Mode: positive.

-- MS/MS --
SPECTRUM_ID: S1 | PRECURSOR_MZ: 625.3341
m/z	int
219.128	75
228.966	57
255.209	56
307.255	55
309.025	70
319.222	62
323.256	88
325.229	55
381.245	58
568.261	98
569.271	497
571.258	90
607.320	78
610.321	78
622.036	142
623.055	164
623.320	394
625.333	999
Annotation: Tentative composition C34H50NaO9+. Elutes at 429 s.

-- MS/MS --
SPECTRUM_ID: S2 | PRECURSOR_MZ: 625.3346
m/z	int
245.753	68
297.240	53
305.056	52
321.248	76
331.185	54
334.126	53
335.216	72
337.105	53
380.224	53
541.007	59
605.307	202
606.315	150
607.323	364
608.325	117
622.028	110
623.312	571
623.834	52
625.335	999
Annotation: Tentative composition C34H50NaO9+. Elutes at 439 s.

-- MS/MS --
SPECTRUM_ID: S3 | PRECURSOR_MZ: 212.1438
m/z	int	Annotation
168.080	140	C12H10N+ loss of C3H8
169.092	57
170.097	200	C12H12N+ loss of C3H6
171.086	31
180.087	75
197.118	38
212.144	999	precursor
Annotation: Composition C15H18N+; not identified further. A better scan would help confirm this. Confidence 0.94. Elutes at 422 s.
Possible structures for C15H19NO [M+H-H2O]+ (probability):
0.30 pronethalol, CC(C)NCC(O)c1ccc2ccccc2c1
0.70 other

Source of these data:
Mass spectrometer: maXis
Method: C18 reversed phase, ESI, maXis Q-TOF
Run type: blank
Title: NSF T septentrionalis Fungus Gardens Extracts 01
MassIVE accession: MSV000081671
